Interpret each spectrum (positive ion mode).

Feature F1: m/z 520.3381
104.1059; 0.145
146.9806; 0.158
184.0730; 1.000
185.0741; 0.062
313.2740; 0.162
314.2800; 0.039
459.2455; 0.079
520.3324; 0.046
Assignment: Peaks explained: 313.2740 C19H37O3+, 184.0730 C5H15NO4P+, 104.1059 C5H14NO+. A weak lead: LPC 18:2, C26H50NO7P, [M+H]+. (p = 0.54). Retention time: 351 s.

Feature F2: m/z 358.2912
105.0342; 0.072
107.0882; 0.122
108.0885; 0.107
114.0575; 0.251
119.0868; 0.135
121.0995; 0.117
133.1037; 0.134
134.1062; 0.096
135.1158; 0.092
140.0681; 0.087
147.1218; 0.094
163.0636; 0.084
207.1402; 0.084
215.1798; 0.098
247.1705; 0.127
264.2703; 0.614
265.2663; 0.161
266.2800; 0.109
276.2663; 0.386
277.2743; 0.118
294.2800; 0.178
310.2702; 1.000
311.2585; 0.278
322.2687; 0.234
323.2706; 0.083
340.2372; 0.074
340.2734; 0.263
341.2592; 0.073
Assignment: Precursor loses 2 H2O to 322.2687. Tentative composition C20H40NO4+. A better scan would help confirm this. Retention time: 340 s.

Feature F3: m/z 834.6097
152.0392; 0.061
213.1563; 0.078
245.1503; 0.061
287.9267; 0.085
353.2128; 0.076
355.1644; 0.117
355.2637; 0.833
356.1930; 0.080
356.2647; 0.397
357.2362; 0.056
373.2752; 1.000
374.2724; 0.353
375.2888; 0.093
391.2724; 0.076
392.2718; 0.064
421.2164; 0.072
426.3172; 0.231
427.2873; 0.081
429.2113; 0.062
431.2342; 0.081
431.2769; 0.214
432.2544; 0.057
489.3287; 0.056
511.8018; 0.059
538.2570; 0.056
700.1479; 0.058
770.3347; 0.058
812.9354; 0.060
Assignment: Tentative composition C48H84NO10+. This ion alone may not settle the call. (p = 0.80). Retention time: 299 s.

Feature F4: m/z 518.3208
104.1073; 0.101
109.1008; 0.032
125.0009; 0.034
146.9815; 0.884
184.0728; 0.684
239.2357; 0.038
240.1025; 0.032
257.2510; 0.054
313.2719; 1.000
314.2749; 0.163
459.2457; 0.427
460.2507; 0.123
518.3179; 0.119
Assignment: Precursor loses C3H9N to 459.2457. Assigned ions: 459.2457 C21H41NaO7P+, 313.2719 C19H37O3+, 146.9815 C2H5NaO4P+, 104.1073 C5H14NO+. A weak lead: LPC 16:0, C24H50NO7P, [M+Na]+. (p = 0.58). Retention time: 348 s.

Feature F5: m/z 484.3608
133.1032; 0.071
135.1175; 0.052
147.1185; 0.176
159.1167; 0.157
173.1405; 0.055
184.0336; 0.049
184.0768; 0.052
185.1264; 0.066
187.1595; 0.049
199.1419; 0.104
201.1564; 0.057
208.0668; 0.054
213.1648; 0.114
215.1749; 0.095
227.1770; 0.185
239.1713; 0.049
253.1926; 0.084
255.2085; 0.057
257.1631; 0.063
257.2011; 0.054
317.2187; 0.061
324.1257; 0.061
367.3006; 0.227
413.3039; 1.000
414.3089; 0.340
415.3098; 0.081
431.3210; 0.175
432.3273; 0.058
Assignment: Fragment formulas: 413.3039 C27H41O3+, 367.3006 C26H39O+, 227.1770 C17H23+. Tentatively CC(CCCC(CO)C(=O)O)C1CCC2C3C(O)CC4CC(O)CCC4(C)C3CC(O)C12C or a related isomer (C27H46O6, [M+NH4]+). Likely class: Steroids and steroid derivatives. (p = 0.59). Retention time: 315 s.
Chance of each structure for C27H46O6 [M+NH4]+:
  22% CC(CCC(O)C(C)C(=O)O)C1CCC2C3C(O)CC4CC(O)CCC4(C)C3CC(O)C12C
  7% CC(CC(O)CC(C)C1CCC2C3C(O)CC4CC(O)CCC4(C)C3CC(O)C12C)C(=O)O
  7% CC(CCCC(CO)C(=O)O)C1CCC2C3C(O)CC4CC(O)CCC4(C)C3CC(O)C12C
  5% CCC1C(O)C2C(CC(O)C3(C)C(C(C)CC(CO)C(=O)O)CCC23)C2(C)CCC(O)CC12
  4% COCCOC(=O)CCC(C)C1CCC2C3C(O)CC4CC(O)CCC4(C)C3CC(O)C12C
  55% other

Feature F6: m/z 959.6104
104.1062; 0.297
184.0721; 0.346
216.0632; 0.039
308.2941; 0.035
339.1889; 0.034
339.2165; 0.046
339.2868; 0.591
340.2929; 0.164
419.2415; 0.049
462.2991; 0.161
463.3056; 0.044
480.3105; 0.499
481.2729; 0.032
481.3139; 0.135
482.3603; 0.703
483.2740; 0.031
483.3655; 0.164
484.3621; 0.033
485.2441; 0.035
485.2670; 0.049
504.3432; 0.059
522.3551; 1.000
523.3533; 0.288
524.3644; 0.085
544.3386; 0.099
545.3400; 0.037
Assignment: Peaks explained: 544.3386 C28H51NO7P+, 339.2868 C21H39O3+, 184.0721 C5H15NO4P+, 104.1062 C5H14NO+. Tentative composition C46H93N2O14P2+. Likely class: Glycerophospholipids. (p = 0.76). Retention time: 361 s.

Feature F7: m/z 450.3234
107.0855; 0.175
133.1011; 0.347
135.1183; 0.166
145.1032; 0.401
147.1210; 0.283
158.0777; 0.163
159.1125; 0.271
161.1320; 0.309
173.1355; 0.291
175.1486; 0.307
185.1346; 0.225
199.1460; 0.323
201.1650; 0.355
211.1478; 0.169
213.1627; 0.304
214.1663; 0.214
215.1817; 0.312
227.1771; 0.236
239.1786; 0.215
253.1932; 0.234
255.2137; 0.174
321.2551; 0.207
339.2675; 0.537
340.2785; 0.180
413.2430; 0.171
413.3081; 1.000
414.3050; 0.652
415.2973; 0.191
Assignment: The ion is C26H44NO5+. A better scan would help confirm this. Retention time: 303 s.

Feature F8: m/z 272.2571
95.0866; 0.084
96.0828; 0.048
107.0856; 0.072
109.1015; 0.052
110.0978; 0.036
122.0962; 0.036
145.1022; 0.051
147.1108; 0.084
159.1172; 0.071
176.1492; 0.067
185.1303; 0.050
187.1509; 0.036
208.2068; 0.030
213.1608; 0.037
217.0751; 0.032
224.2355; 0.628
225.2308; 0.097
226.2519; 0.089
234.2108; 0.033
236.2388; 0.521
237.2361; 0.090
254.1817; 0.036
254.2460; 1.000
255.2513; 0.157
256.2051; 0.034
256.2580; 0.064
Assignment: Precursor loses H2O to 254.2460. Ion C16H34NO2+, likely [M+H]+ of C16H33NO2; structure open. A better scan would help confirm this. (p = 0.75). Retention time: 297 s.
Chance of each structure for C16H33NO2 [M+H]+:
  10% CCCCCCCCCCCCN1CCOC(O)C1 (in silico)
  90% other

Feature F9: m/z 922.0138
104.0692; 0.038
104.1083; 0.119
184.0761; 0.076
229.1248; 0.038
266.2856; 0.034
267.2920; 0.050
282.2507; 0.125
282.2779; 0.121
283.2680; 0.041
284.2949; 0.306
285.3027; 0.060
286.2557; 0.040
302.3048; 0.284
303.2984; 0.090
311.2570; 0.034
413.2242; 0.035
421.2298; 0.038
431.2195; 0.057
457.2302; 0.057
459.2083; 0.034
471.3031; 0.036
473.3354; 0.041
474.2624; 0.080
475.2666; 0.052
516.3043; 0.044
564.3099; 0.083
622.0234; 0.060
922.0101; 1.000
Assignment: Low-mass fragments fit 104.0692 C4H10NO2+. Retention time: 332 s.

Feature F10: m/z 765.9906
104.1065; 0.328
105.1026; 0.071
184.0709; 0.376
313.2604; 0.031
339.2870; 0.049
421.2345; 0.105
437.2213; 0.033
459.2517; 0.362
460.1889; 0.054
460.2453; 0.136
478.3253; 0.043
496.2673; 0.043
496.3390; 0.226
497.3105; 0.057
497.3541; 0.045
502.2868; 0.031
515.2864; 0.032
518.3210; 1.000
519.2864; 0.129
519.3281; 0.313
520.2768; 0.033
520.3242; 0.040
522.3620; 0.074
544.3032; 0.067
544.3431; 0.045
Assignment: Low-mass fragments fit 105.1026 C4H13N2O+, 104.1065 C5H14NO+. Possible markers: 104.1065 (choline). Retention time: 356 s.

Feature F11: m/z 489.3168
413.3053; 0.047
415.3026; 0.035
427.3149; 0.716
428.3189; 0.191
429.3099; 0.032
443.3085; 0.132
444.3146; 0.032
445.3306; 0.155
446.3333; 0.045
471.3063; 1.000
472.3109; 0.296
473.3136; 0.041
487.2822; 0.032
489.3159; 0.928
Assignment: Precursor loses H2O to 471.3063, CH2O2 to 443.3085. Fragments: 471.3063 C27H44NaO5+, 445.3306 C26H46NaO4+, 443.3085 C26H44NaO4+, 427.3149 C26H44NaO3+, 413.3053 C27H41O3+. Ion C27H46NaO6+, likely [M+Na]+ of C27H46O6; structure open. Likely class: Steroids and steroid derivatives. (p = 0.97). Retention time: 313 s.
Chance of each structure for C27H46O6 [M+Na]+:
  7% CC(CCC(O)C(C)C(=O)O)C1CCC2C3C(O)CC4CC(O)CCC4(C)C3CC(O)C12C
  5% CC(CCCC(C)(O)C(=O)O)C1CCC2C3C(O)CC4CC(O)CCC4(C)C3CC(O)C12C
  88% other

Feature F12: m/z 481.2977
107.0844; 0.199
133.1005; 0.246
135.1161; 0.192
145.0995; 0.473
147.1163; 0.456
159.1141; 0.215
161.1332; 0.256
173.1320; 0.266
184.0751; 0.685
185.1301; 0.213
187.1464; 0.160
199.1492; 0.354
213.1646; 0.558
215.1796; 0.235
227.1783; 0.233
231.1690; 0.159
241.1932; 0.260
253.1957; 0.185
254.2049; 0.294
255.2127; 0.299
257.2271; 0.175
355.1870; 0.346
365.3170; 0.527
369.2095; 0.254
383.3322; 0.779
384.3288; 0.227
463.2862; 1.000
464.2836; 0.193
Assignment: Precursor loses H2O to 463.2862. Low-mass fragments fit 173.1320 C13H17+, 147.1163 C11H15+, 133.1005 C10H13+. Retention time: 330 s.

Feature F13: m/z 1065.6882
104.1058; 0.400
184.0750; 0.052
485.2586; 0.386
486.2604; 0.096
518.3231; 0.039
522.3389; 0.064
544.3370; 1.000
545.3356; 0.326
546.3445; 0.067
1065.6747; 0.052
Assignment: Main product ions: 184.0750 C12H10NO+, 104.1058 C5H14NO+. The ion is C52H104N2NaO14P2+. Much of the strong signal is not assigned to this ion. Retention time: 365 s.

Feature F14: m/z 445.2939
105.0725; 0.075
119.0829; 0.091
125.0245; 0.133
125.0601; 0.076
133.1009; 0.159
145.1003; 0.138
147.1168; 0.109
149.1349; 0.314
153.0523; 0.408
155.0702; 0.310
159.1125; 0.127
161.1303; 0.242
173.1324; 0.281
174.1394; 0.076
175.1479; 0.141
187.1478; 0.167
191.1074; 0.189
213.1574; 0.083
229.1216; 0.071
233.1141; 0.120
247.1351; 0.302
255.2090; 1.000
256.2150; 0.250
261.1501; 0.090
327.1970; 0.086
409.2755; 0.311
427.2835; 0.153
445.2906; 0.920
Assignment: Precursor loses H2O to 427.2835, 2 H2O to 409.2755. Peaks explained: 255.2090 C19H27+, 155.0702 C8H11O3+. Ion C27H41O5+, likely [M+H]+ of C27H40O5; structure open. Likely class: Steroids and steroid derivatives. (p = 0.83). Retention time: 315 s.
Chance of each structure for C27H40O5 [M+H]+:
  15% Cc1c(O)cc(C(C)C2CCC3C4C(O)CC5CC(O)CCC5(C)C4CCC23C)oc1=O (in silico)
  5% Cc1c(O)cc(C(C)C2CCC3C4CC(O)C5CC(O)CCC5(C)C4CCC23C)oc1=O (in silico)
  80% other

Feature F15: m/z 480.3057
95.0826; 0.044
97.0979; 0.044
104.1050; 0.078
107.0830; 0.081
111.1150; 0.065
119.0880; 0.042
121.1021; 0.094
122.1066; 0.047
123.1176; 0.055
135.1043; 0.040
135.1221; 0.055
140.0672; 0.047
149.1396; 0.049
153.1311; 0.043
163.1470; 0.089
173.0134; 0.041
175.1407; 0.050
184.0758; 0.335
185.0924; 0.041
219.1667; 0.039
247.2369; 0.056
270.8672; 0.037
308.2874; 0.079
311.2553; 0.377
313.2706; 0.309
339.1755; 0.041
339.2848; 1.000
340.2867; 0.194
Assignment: Precursor loses C2H8NO4P to 339.2848. Peaks explained: 313.2706 C19H37O3+, 311.2553 C19H35O3+, 184.0758 C12H10NO+, 163.1470 C12H19+. The ion is C23H47NO7P+. Retention time: 358 s.

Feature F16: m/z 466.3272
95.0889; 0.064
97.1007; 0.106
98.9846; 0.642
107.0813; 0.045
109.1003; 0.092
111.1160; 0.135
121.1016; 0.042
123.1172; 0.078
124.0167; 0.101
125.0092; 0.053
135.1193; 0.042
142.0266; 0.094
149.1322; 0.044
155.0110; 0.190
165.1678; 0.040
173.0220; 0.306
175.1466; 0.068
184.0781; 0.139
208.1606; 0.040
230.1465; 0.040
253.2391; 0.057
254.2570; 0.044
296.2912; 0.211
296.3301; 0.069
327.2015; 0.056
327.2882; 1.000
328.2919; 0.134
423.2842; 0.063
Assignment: Fragments: 327.2882 C20H39O3+, 296.2912 C19H38NO+, 98.9846 H4O4P+. Ion C23H49NO6P+, likely [M+H]+ of C23H48NO6P; structure open. Likely class: Glycerophospholipids. (p = 0.94). Retention time: 367 s.

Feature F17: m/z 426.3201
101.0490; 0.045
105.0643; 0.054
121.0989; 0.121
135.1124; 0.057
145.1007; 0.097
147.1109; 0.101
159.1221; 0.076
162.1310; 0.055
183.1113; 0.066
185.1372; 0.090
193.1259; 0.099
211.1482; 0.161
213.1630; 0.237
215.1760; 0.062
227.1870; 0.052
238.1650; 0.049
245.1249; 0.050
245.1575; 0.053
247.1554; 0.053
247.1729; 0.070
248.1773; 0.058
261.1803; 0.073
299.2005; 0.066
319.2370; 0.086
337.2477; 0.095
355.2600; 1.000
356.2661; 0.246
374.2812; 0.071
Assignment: Main product ions: 355.2600 C24H35O2+, 213.1630 C16H21+. Likely cholic acid, CC(CCC(=O)O)C1CCC2C3C(O)CC4CC(O)CCC4(C)C3CC(O)C12C or a close isomer (C24H40O5, [M+NH4]+). Likely class: Steroids and steroid derivatives. (p = 0.77). Retention time: 299 s.
Chance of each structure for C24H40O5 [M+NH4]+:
  24% Muricholic acid, CC(CCC(=O)O)C1CCC2C3C(O)C(O)C4CC(O)CCC4(C)C3CCC12C
  8% cholic acid, CC(CCC(=O)O)C1CCC2C3C(O)CC4CC(O)CCC4(C)C3CC(O)C12C
  5% 1,3,12-Trihydroxycholan-24-oic acid, CC(CCC(=O)O)C1CCC2C3CCC4CC(O)CC(O)C4(C)C3CC(O)C12C
  4% avicholic acid, CC(CCC(=O)O)C1C(O)CC2C3C(O)CC4CC(O)CCC4(C)C3CCC21C
  4% CC(CCC(=O)O)C1CCC2C3C(O)CC4CCC(O)CC4(C)C3CC(O)C12C
  55% other

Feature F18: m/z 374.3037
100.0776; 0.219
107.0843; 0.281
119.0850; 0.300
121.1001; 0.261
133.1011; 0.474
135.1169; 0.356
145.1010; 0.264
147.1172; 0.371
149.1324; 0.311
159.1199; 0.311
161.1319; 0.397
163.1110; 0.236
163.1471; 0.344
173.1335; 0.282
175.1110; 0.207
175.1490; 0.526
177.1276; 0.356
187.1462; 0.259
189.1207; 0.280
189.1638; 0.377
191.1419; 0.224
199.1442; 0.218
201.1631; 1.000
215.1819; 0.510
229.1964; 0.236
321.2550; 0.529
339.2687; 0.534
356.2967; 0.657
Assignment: Precursor loses H2O + NH3 to 339.2687. Assigned ions: 339.2687 C24H35O+, 321.2550 C24H33+, 201.1631 C15H21+. Tentative composition C24H40NO2+. (p = 0.70). Retention time: 305 s.
Chance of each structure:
  18% CC(CCC(N)=O)C1CCC2C3CC=C4CC(O)CCC4(C)C3CCC12C as [M+H]+
  5% CC(CCC(N)=O)C1CCC2C3C(O)CC4CC(O)CCC4(C)C3CCC12C as [M+H-H2O]+
  4% CC(CCC(N)=O)C1CCC2C3CC(O)C4CC(O)CCC4(C)C3CCC12C as [M+H-H2O]+ (in silico)
  73% other

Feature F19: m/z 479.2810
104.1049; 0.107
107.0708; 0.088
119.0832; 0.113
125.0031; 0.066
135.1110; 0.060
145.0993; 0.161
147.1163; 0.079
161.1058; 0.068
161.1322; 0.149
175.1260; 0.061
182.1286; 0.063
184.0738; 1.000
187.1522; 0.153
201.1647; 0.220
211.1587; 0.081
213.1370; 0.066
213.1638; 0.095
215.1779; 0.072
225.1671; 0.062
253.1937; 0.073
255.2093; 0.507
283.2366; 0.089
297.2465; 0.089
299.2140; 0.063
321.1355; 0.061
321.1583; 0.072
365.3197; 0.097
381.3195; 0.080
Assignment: Low-mass fragments fit 161.1322 C12H17+, 147.1163 C11H15+, 135.1110 C5H15N2O2+. Retention time: 322 s.

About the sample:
Source given for the study: animalia
Instrument: maXis
Preparation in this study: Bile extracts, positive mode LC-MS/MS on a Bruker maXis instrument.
Material: bile
Method: positive mode LC-MS/MS, maXis
Study: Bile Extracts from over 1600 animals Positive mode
Keywords: Bile Acids, Animals, Bile Salts
Accession: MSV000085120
